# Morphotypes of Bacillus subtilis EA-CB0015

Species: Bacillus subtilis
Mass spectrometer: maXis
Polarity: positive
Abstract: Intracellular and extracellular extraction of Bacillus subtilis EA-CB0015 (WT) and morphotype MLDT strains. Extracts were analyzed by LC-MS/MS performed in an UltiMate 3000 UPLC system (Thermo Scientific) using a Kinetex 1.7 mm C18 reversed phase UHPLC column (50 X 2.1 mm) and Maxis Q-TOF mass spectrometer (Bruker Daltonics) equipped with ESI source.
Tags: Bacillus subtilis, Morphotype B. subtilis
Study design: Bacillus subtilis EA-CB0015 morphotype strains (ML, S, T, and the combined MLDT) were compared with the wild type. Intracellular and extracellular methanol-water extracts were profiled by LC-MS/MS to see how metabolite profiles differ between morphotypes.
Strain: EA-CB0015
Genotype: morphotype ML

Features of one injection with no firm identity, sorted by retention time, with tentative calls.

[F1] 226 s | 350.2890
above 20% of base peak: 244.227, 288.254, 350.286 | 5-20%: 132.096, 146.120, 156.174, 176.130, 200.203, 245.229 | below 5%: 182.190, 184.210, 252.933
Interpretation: Formula candidates: C18H40NO5+, score 0.39.

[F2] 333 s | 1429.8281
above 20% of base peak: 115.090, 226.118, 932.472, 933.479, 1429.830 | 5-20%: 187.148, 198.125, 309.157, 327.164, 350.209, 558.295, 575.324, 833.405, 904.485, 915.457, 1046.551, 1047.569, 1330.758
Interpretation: Unassigned.

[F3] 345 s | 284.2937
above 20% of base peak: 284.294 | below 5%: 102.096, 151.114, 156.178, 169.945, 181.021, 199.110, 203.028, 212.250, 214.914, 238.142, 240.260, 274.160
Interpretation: Tentative composition C18H38NO+.

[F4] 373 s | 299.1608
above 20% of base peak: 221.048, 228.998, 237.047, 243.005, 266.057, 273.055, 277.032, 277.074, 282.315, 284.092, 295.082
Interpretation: Ion formula C17H24NaO3+; adduct and structure open. Another ion of the same compound would help confirm this. Some main peaks are unassigned, so the spectrum may be mixed.

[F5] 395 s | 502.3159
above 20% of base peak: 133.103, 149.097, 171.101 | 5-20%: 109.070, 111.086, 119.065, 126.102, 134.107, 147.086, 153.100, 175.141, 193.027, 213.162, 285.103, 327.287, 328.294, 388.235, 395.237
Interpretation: Ion formula C29H44NO6+; adduct and structure open. Some main peaks are unassigned, so the spectrum may be mixed.

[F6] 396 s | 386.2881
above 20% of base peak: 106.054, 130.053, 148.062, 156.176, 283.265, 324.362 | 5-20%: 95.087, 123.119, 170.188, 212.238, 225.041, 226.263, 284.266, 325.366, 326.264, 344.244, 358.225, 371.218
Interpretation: Precursor loses C3H6 to 344.244. Small ions: 156.176 C10H22N+.

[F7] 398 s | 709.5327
above 20% of base peak: 366.262, 367.258 | 5-20%: 109.104, 111.044 [C6H7O2+], 128.036 [C5H6NO3+], 181.073, 184.178, 226.092 [C7H16NO7+], 226.117, 334.158, 368.278, 398.239, 401.229, 402.232, 537.486, 538.498, 552.505, 707.480
Interpretation: [2M+Na]+ of C19H37NO4; a weak lead is Ser-C16:0, CCCCCCCCCCCCCCCC(=O)NC(CO)C(=O)O or something close to it. Another ion of the same compound would help confirm this.

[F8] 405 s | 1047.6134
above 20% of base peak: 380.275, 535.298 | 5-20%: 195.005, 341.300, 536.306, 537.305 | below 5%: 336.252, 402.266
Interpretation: Tentative composition C48H98NaO18P2+. Some main peaks are unassigned, so the spectrum may be mixed.
